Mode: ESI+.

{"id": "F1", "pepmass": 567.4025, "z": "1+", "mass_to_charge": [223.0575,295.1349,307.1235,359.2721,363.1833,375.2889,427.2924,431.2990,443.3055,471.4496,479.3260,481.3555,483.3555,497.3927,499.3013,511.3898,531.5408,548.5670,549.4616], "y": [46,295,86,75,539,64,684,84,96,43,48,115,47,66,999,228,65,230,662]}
Ion formula C36H55O5+; adduct and structure open. This scan alone may not settle the call. Some main peaks are unassigned, so the spectrum may be mixed. tR 12.9 min.

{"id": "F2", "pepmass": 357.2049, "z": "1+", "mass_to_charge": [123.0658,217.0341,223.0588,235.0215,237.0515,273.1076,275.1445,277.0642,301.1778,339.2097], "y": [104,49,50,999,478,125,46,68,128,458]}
Ion formula C22H29O4+; adduct and structure open. This scan alone may not settle the call. Some main peaks are unassigned, so the spectrum may be mixed. tR 12.9 min.

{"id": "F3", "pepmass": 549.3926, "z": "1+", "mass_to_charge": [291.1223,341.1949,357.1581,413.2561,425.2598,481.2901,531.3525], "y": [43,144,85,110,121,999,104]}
Ion formula probably C36H53O4+. This scan alone may not settle the call. Some main peaks are unassigned, so the spectrum may be mixed. tR 12.9 min.

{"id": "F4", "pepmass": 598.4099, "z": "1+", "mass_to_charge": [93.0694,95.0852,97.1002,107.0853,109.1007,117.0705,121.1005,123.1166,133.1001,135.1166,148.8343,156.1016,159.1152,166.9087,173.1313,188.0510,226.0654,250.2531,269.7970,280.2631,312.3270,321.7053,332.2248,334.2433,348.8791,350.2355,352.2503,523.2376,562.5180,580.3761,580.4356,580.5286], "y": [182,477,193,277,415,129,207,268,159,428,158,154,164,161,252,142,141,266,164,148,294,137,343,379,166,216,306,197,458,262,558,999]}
Low-mass fragments fit 156.1016 C8H14NO2+, 135.1166 C10H15+, 123.1166 C9H15+, 121.1005 C9H13+, 109.1007 C8H13+, 107.0853 C8H11+, 95.0852 C7H11+, 93.0694 C7H9+. tR 13.0 min.

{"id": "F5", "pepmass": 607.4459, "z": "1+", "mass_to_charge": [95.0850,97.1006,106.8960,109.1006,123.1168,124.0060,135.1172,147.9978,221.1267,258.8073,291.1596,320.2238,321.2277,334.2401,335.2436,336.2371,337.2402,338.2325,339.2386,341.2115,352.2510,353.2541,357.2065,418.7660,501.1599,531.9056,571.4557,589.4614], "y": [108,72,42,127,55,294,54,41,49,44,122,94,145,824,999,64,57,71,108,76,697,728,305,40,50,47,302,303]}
Low-mass fragments fit 123.1168 C9H15+, 109.1006 C8H13+, 97.1006 C7H13+, 95.0850 C7H11+. tR 13.0 min.

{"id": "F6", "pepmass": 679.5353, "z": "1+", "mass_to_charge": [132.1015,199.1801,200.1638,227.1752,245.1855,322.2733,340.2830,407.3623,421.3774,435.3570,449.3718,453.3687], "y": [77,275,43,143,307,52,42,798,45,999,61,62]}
Ion formula probably C38H71N4O6+. (p = 0.58). tR 13.0 min.
Annotated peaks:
  132.1015 C6H14NO2+
  199.1801 C11H23N2O+
  200.1638 C11H22NO2+
  227.1752 C12H23N2O2+
  245.1855 C12H25N2O3+
  322.2733 C20H36NO2+
  340.2830 C20H38NO3+
  407.3623 C25H47N2O2+
  421.3774 C26H49N2O2+
  435.3570 C26H47N2O3+
  449.3718 C27H49N2O3+
  453.3687 C26H49N2O4+

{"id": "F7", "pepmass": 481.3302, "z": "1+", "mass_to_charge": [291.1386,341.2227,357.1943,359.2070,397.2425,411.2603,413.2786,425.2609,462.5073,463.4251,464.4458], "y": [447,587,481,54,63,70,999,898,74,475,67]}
Ion formula probably C31H45O4+. This scan alone may not settle the call. Some main peaks are unassigned, so the spectrum may be mixed. tR 13.0 min.

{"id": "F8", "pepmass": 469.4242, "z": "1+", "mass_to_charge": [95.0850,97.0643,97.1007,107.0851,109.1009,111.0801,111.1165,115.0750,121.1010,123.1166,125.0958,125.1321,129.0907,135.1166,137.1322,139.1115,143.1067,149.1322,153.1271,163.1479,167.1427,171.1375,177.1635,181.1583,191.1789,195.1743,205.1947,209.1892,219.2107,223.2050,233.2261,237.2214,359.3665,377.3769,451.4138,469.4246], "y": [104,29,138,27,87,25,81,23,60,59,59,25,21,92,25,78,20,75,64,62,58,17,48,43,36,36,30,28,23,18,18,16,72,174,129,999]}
A weak lead: MG 26:1, C29H56O4, [M+H]+. (p = 0.61). tR 13.0 min.
Annotated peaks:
  95.0850 C7H11+
  97.0643 C6H9O+
  97.1007 C7H13+
  107.0851 C8H11+
  109.1009 C8H13+
  111.0801 C7H11O+
  111.1165 C8H15+
  115.0750 C6H11O2+
  121.1010 C9H13+
  123.1166 C9H15+
  125.0958 C8H13O+
  125.1321 C9H17+
  129.0907 C7H13O2+
  135.1166 C10H15+
  137.1322 C10H17+
  139.1115 C9H15O+
  143.1067 C8H15O2+
  149.1322 C11H17+
  153.1271 C10H17O+
  163.1479 C12H19+
  167.1427 C11H19O+
  171.1375 C10H19O2+
  177.1635 C13H21+
  181.1583 C12H21O+
  191.1789 C14H23+
  195.1743 C13H23O+
  205.1947 C15H25+
  209.1892 C14H25O+
  219.2107 C16H27+
  223.2050 C15H27O+
  233.2261 C17H29+
  237.2214 C16H29O+
  359.3665 C26H47+
  377.3769 C26H49O+ loss of C3H8O3
  451.4138 C29H55O3+ loss of H2O
  469.4246 precursor

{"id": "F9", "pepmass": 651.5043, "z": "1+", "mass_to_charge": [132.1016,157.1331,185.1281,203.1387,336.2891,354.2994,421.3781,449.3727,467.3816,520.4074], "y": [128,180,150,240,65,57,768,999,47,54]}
Low-mass fragments fit 157.1331 C8H17N2O+, 132.1016 C6H14NO2+. tR 13.0 min.

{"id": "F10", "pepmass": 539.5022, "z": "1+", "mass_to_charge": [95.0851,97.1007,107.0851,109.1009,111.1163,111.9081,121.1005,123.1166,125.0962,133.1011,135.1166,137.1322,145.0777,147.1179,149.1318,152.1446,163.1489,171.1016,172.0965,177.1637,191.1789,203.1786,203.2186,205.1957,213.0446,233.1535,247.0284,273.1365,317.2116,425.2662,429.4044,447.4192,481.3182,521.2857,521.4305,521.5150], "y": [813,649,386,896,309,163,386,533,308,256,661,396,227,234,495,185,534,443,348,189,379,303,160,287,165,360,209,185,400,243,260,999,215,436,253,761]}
Ion formula probably C34H67O4+. (p = 0.67). tR 13.0 min.
Annotated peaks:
  95.0851 C7H11+
  97.1007 C7H13+
  107.0851 C8H11+
  109.1009 C8H13+
  111.1163 C8H15+
  121.1005 C9H13+
  123.1166 C9H15+
  125.0962 C8H13O+
  133.1011 C10H13+
  135.1166 C10H15+
  137.1322 C10H17+
  149.1318 C11H17+
  171.1016 C9H15O3+
  177.1637 C13H21+
  191.1789 C14H23+
  203.1786 C15H23+

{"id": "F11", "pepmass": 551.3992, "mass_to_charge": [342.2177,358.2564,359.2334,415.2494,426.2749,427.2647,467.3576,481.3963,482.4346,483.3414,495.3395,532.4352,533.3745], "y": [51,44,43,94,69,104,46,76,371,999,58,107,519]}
Ion formula probably C36H53O4+. What was isolated is the M+2 isotope of that ion. tR 13.1 min.

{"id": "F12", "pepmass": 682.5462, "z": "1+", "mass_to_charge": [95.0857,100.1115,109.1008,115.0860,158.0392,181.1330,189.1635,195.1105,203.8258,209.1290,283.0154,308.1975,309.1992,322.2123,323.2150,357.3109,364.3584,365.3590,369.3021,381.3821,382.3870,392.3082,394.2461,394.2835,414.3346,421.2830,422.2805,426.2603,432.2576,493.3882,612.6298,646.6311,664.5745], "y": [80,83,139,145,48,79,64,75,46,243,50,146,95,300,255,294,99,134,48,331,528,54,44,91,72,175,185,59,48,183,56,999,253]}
Low-mass fragments fit 115.0860 C5H11N2O+, 109.1008 C8H13+, 100.1115 C6H14N+, 95.0857 C7H11+. tR 13.1 min.

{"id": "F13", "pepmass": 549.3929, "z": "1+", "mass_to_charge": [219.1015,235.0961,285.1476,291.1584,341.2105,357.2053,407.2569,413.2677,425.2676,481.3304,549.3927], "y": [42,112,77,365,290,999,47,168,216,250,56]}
Ion formula probably C36H53O4+. Class: Prenol lipids. (p = 0.79). tR 13.1 min.
Annotated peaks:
  219.1015 C13H15O3+
  235.0961 C13H15O4+
  285.1476 C18H21O3+
  291.1584 C17H23O4+
  341.2105 C22H29O3+
  357.2053 C22H29O4+
  407.2569 C27H35O3+
  413.2677 C26H37O4+
  425.2676 C27H37O4+
  481.3304 C31H45O4+ loss of C5H8
  549.3927 precursor

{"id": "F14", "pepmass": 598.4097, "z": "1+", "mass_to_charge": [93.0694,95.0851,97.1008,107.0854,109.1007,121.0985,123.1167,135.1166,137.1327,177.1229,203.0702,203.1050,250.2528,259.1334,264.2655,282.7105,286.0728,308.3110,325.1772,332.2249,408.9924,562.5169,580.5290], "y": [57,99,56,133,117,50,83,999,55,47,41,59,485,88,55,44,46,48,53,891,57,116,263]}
Low-mass fragments fit 137.1327 C10H17+, 135.1166 C10H15+, 123.1167 C9H15+, 109.1007 C8H13+, 107.0854 C8H11+, 97.1008 C7H13+, 95.0851 C7H11+, 93.0694 C7H9+. tR 13.1 min.

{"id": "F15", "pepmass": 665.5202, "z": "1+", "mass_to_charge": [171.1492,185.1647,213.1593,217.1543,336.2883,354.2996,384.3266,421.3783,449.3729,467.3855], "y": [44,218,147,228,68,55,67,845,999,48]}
Ion formula probably C37H69N4O6+. (p = 0.63). tR 13.1 min.
Annotated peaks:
  171.1492 C9H19N2O+
  185.1647 C10H21N2O+
  213.1593 C11H21N2O2+
  217.1543 C10H21N2O3+
  336.2883 C21H38NO2+
  354.2996 C21H40NO3+
  384.3266 C26H42NO+
  421.3783 C26H49N2O2+
  449.3729 C27H49N2O3+

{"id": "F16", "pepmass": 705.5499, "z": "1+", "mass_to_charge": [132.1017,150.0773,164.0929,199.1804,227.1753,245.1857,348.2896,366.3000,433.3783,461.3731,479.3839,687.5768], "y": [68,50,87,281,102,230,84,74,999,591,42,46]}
Low-mass fragments fit 164.0929 C7H10N5+, 150.0773 C6H8N5+, 132.1017 C6H14NO2+. tR 13.1 min.

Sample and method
Source given for the study: soil microbial community
Mass spectrometer: LTQ Orbitrap Velos Pro
Study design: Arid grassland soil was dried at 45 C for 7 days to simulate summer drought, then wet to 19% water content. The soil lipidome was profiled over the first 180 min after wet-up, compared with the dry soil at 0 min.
Sample: treatment: dry soil, no rewetting; time: 0 min after wet-up; method: LC-MS/MS positive mode, reversed-phase lipidomics; material: arid grassland soil
Study: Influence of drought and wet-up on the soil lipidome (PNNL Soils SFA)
